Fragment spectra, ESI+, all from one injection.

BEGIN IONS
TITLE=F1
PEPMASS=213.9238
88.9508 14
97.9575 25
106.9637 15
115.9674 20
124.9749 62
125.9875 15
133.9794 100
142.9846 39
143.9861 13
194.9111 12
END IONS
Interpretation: Likely inorganic or metal-containing ion. Elutes at 101 s.

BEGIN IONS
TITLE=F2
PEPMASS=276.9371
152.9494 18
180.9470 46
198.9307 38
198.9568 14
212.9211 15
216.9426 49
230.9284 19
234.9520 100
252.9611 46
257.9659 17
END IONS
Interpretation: Likely inorganic or metal-containing ion. Elutes at 136 s.

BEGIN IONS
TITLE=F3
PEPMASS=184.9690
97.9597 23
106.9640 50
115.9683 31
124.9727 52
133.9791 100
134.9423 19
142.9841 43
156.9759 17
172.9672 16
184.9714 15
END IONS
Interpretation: Likely inorganic or metal-containing ion. Elutes at 52 s.

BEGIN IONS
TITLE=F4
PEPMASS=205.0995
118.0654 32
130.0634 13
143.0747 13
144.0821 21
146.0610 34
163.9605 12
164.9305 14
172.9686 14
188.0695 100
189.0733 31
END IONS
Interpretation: Tentative composition C11H13N2O2+. A better scan would help confirm this. Elutes at 124 s.
Structure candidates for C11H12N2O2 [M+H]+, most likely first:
  Tryptophan, NC(Cc1c[nH]c2ccccc12)C(=O)O, p=0.19
  something else, p=0.81
Peaks:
  188.0695 C11H10NO2+
  146.0610 C9H8NO+
  144.0821 C10H10N+
  118.0654 C8H8N+

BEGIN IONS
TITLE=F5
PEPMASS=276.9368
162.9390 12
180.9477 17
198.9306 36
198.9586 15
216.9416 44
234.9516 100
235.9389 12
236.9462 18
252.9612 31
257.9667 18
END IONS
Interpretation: Likely inorganic or metal-containing ion. A better scan would help confirm this. Elutes at 35 s.

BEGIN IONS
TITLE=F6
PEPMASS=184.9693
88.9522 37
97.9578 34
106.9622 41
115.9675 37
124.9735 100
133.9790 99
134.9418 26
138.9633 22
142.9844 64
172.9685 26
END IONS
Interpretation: Likely inorganic or metal-containing ion. Elutes at 98 s.

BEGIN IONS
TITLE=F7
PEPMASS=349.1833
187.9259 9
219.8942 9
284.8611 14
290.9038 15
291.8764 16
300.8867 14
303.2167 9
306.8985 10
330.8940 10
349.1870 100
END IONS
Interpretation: Ion formula C14H30NaO8+; adduct and structure open. This ion alone may not settle the call. Elutes at 193 s.

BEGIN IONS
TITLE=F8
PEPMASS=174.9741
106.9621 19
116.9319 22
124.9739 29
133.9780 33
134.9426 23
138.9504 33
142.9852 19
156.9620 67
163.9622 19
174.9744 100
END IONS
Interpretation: Likely inorganic or metal-containing ion. Elutes at 72 s.

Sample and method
Acquired on: maXis
Method: C18 reversed-phase UPLC, maXis Q-TOF, positive ESI
Time: month 3 (visit 3)
Clinical group: chronic periodontitis
Title: Periodontitis
Tags: periodontitis
